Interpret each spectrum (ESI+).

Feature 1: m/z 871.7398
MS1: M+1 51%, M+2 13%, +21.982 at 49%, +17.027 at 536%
strong (>30%): 616.5032 615.4996 [C39H67O5+] 599.5052 [C39H67O4+] 590.4876 578.5237 577.5200 [C37H69O4+] 573.4883 [C37H65O4+] 278.2201 277.2168 [C18H29O2+] 179.1432 [C12H19O+]
Result: Ion formula probably C55H99O7+. Likely class: Glycerolipids. (p = 0.89). RT = 10.7 min CE 35.

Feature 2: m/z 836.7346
strong (>30%): 591.4995 [C37H67O5+] 563.4682 [C35H63O5+] 523.4735 [C33H63O4+]
medium (5-30%): 577.5198 [C37H69O4+] 549.4886 [C35H65O4+] 545.4577 521.4572 [C33H61O4+] 133.0860 95.0855 [C7H11+] 89.0597
Result: Ion formula probably C51H98NO7+. The spectrum may be mixed. RT = 10.7 min CE 35.

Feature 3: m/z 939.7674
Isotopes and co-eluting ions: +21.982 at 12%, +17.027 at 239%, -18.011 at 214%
strong (>30%): 939.7612 [C57H104NaO8+ precursor] 823.6432 [C50H88NaO7+]
medium (5-30%): 921.7524 [C57H102NaO7+ (H2O lost)] 809.6271 [C49H86NaO7+] 767.6183 [C47H84NaO6+] 603.5361 [C39H71O4+] 578.5231 577.5202 [C37H69O4+] 541.3869 [C32H54NaO5+]
weak (<5%): 785.6281
Result: Ion formula probably C57H104NaO8+. RT = 10.7 min CE 35.

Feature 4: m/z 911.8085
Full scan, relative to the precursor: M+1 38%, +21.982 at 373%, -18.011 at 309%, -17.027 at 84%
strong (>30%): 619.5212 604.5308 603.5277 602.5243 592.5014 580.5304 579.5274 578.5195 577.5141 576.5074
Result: Not annotated. RT = 10.7 min CE 35.

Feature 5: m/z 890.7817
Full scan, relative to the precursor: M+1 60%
strong (>30%): 855.7440 [C55H99O6+ (H2O + NH3 lost)] 599.5043 577.5197 [C37H69O4+] 573.4883 [C37H65O4+] 261.2217 [C18H29O+]
medium (5-30%): 837.7328 [C55H97O5+ (2 H2O + NH3 lost)] 243.2111 [C18H27+] 135.1169 [C10H15+] 121.1013 [C9H13+] 95.0855 [C7H11+]
Result: Likely formula C55H100O7 ([M+NH4]+, ion C55H104NO7+). Likely class: Glycerolipids. (p = 0.96). RT = 10.7 min CE 35.

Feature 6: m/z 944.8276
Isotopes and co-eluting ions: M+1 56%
strong (>30%): 881.7593 [C57H101O6+ (C2H9NO lost)] 603.5356 [C39H71O4+] 599.5042 [C39H67O4+]
medium (5-30%): 863.7485 [C57H99O5+ (C2H11NO2 lost)] 617.5070 616.5026 605.5417 601.5197 [C39H69O4+] 339.2905 [C21H39O3+] 261.2214 [C18H29O+]
Result: Likely formula C59H106O7 ([M+NH4]+, ion C59H110NO7+). Likely class: Glycerolipids. (p = 0.90). RT = 10.7 min CE 35.

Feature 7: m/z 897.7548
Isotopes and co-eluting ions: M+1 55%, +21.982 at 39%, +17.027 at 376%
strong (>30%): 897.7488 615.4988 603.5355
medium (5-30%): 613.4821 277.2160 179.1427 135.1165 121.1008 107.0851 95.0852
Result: Small ions: 135.1165 C10H15+, 121.1008 C9H13+, 107.0851 C8H11+, 95.0852 C7H11+. RT = 10.7 min CE 35.

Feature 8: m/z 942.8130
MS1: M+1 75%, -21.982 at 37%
strong (>30%): 615.4996 [C39H67O5+] 603.5357 [C39H71O4+]
medium (5-30%): 907.7750 [C59H103O6+ (H2O + NH3 lost)] 625.5199 [C41H69O4+] 597.4894 [C39H65O4+] 277.2168 [C18H29O2+] 179.1434 [C12H19O+] 135.1170 [C10H15+] 121.1013 [C9H13+] 95.0856 [C7H11+]
Result: Ion formula probably C59H108NO7+. RT = 10.6 min CE 35.

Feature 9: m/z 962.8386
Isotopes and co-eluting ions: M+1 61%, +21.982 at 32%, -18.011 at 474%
strong (>30%): 617.5141 [C39H69O5+] 615.4977 603.5352 [C39H71O4+] 601.5195 [C39H69O4+]
medium (5-30%): 962.8475 [C59H112NO8+ precursor] 834.6307 794.6033 605.5456 109.1012 [C8H13+] 107.0856 [C8H11+]
Result: Ion formula probably C59H112NO8+. RT = 10.7 min CE 35.

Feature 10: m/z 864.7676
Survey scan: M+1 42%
strong (>30%): 591.4944 590.4869 577.5195 [C37H69O4+] 573.4880 551.5035 [C35H67O4+] 261.2216 [C18H29O+] 95.0854 [C7H11+]
medium (5-30%): 811.7181 [C53H95O5+ (2 H2O + NH3 lost)] 565.4816 [C35H65O5+] 549.4885 [C35H65O4+]
Result: Ion formula C53H102NO7+; adduct and structure open. Likely class: Glycerolipids. (p = 0.99). RT = 10.7 min CE 35.

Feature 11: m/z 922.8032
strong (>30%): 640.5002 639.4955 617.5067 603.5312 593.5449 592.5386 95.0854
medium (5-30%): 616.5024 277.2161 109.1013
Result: Small ions: 109.1013 C8H13+, 95.0854 C7H11+. The spectrum may be mixed. RT = 10.7 min CE 35.

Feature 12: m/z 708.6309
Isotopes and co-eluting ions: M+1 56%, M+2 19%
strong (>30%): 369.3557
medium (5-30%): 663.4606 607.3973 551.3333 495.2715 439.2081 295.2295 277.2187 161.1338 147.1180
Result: Likely formula C47H78O3 ([M+NH4]+, ion C47H82NO3+). Some main peaks are unassigned, so the spectrum may be mixed. RT = 10.7 min CE 35.

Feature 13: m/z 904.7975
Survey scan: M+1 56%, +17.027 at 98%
strong (>30%): 869.7601 [C56H101O6+ (H2O + NH3 lost)] 599.5042 591.5353 [C38H71O4+] 589.5201 [C38H69O4+] 587.5041 [C38H67O4+] 261.2218 [C18H29O+]
medium (5-30%): 851.7503 [C56H99O5+ (2 H2O + NH3 lost)] 601.5187 [C39H69O4+] 121.1012 [C9H13+] 95.0855 [C7H11+]
Result: Ion formula probably C56H106NO7+. RT = 10.7 min CE 35.

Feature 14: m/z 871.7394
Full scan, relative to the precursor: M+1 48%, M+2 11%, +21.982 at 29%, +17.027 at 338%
strong (>30%): 616.5032 615.4997 [C39H67O5+] 599.5043 [C39H67O4+] 590.4874 589.4842 [C37H65O5+] 578.5236 577.5202 [C37H69O4+] 573.4886 [C37H65O4+] 277.2167 [C18H29O2+] 179.1432 [C12H19O+]
Result: Ion formula probably C55H99O7+. Likely class: Glycerolipids. A better scan would help confirm this. (p = 0.87). RT = 10.7 min CE 35.

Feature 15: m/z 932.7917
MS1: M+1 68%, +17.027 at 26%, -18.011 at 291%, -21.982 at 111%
strong (>30%): 881.7581 615.4998 [C39H67O5+] 613.4827 605.5516 [C39H73O4+] 603.5357 [C39H71O4+] 599.5051 [C39H67O4+] 597.4888 577.5209 [C37H69O4+] 261.2217 [C18H29O+] 95.0855 [C7H11+]
Result: Likely formula C57H102O8 ([M+NH4]+, ion C57H106NO8+). Likely class: Glycerolipids. (p = 0.93). RT = 10.7 min CE 35.

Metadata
Species: Homo sapiens
Acquired on: Obitrap ID-X Tribrid
Sample: time: 2-10 days (fresh, pre-placement); clinical group: deceased body donor; method: reversed-phase C18, positive ESI, lipidomics; decomposition stage: Fresh; material: tibial bone
Project: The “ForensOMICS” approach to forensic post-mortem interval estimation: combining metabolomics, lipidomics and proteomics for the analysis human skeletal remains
